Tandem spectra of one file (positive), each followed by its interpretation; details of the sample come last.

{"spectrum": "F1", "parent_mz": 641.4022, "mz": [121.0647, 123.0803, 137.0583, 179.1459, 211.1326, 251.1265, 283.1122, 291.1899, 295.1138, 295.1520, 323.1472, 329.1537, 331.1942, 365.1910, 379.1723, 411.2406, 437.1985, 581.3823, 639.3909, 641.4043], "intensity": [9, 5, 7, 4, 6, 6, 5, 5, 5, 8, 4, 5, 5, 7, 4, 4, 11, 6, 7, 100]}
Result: Ion formula probably C36H58NaO8+. A better scan would help confirm this. Retention 5.8 min.
Peaks:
m/z 641.4043 C36H58NaO8+ (precursor)
m/z 581.3823 C34H54NaO6+ (loss of C2H4O2)
m/z 379.1723 C18H28NaO7+
m/z 329.1537 C23H21O2+
m/z 323.1472 C15H24NaO6+
m/z 295.1520 C14H24NaO5+
m/z 283.1122 C21H15O+
m/z 251.1265 C12H20NaO4+
m/z 211.1326 C12H19O3+
m/z 123.0803 C8H11O+
m/z 121.0647 C8H9O+

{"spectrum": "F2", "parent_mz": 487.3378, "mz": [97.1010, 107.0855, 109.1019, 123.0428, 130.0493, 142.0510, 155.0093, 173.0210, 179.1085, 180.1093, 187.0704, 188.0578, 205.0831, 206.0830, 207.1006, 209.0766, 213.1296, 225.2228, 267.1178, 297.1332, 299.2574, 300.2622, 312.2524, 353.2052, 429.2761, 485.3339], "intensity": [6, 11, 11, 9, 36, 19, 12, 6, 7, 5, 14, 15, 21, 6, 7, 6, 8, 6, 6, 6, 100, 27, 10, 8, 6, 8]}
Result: Ion formula probably C25H47N2O7+. Retention 5.9 min.
Peaks:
m/z 312.2524 C18H34NO3+
m/z 299.2574 C18H35O3+
m/z 209.0766 C6H13N2O6+
m/z 205.0831 C7H13N2O5+
m/z 188.0578 C10H8N2O2+•
m/z 155.0093 C5H3N2O4+
m/z 130.0493 C5H8NO3+
m/z 109.1019 C8H13+
m/z 107.0855 C8H11+
m/z 97.1010 C7H13+

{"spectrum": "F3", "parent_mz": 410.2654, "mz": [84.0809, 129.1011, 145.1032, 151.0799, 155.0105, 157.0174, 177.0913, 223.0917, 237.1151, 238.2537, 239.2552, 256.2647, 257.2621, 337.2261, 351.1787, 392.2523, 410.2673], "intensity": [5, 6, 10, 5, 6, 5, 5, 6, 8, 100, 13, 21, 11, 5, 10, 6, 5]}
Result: A weak lead: LPE O-14:1, C19H40NO6P, [M+H]+. A better scan would help confirm this. Retention 6.0 min.
Peaks:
m/z 410.2673 C19H41NO6P+ (precursor)
m/z 256.2647 C16H34NO+
m/z 238.2537 C16H32N+
m/z 177.0913 C11H13O2+
m/z 155.0105 C3H8O5P+
m/z 84.0809 C5H10N+

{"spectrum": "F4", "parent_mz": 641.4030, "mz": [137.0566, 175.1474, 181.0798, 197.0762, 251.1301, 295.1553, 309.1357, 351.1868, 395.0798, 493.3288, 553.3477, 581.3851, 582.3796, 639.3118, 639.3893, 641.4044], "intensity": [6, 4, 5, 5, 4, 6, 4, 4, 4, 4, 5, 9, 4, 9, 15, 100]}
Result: Ion formula probably C36H58NaO8+. Retention 6.2 min.

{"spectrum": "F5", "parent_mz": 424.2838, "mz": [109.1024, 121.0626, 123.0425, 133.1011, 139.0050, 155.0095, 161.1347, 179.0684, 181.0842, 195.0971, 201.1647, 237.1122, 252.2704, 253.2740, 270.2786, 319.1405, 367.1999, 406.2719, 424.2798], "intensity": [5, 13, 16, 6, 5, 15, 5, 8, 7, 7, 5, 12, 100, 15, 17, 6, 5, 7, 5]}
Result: Ion formula probably C20H43NO6P+. A better scan would help confirm this. Retention 6.2 min.

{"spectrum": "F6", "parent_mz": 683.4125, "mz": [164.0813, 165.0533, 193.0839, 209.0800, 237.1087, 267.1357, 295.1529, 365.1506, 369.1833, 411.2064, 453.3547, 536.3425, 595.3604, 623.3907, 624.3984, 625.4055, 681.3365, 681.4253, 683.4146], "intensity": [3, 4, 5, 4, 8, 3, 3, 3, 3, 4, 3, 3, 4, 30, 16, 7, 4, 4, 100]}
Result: Ion formula probably C38H60NaO9+. Retention 6.6 min.
Possible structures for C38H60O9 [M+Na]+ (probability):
CC(=O)OC1CC2C3(C)C(OC(C)=O)CC(OC(C)=O)C(C)(C)C3CCC2(C)C2(C)CCC(C3(C)CCC(C(C)(C)OC(C)=O)O3)C12, p=0.13
not listed, p=0.87
Peaks:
m/z 683.4146 C38H60NaO9+ (precursor)
m/z 625.4055 C36H58NaO7+ (loss of C2H2O2)
m/z 624.3984 C36H57NaO7+•
m/z 623.3907 C36H56NaO7+ (loss of C2H4O2)
m/z 595.3604 C34H52NaO7+ (loss of C4H8O2)
m/z 453.3547 C25H50NaO5+
m/z 267.1357 C16H20NaO2+
m/z 209.0800 C11H13O4+
m/z 193.0839 C9H14NaO3+
m/z 165.0533 C7H10NaO3+

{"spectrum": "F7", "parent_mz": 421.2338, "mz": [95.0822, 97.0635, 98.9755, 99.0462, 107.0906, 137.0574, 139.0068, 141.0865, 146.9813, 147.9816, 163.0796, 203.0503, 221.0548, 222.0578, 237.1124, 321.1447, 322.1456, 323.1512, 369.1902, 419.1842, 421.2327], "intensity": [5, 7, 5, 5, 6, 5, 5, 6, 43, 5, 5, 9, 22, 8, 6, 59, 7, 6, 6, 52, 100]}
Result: Tri(butoxyethyl)phosphate, CCCCOCCOP(=O)(OCCOCCCC)OCCOCCCC or a close isomer (C18H39O7P, [M+Na]+). Class: Organic phosphoric acids and derivatives. A better scan would help confirm this. Retention 6.6 min.
Possible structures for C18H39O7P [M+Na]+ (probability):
Tri(butoxyethyl)phosphate, CCCCOCCOP(=O)(OCCOCCCC)OCCOCCCC, p=0.44
not listed, p=0.56
Peaks:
m/z 421.2327 C18H39NaO7P+ (precursor)
m/z 321.1447 C12H27NaO6P+
m/z 221.0548 C6H15NaO5P+
m/z 146.9813 C2H5NaO4P+

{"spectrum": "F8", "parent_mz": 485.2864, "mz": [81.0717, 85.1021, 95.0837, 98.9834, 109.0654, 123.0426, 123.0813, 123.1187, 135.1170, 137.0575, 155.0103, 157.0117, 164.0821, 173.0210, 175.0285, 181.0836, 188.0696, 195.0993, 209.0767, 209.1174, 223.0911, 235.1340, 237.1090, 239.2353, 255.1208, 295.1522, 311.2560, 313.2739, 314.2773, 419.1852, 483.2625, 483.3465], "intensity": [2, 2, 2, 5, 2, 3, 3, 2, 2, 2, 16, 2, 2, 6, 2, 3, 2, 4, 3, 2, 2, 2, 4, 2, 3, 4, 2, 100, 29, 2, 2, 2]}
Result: A weak lead: LPG 16:0, C22H45O9P, [M+H]+. A better scan would help confirm this. Retention 6.7 min.
Peaks:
m/z 313.2739 C19H37O3+
m/z 173.0210 C3H10O6P+
m/z 155.0103 C3H8O5P+
m/z 98.9834 H4O4P+

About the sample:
Organism or sample type: Rhinoceros unicornis
Mass spectrometer: maXis
Study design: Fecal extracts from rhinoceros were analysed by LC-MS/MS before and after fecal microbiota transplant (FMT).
Extract: methanol
Method: maXis C18 UHPLC positive
Material: feces
Data set: SD Zoo - Rhino FMT - Maxis
Keywords: Rhino, fecal
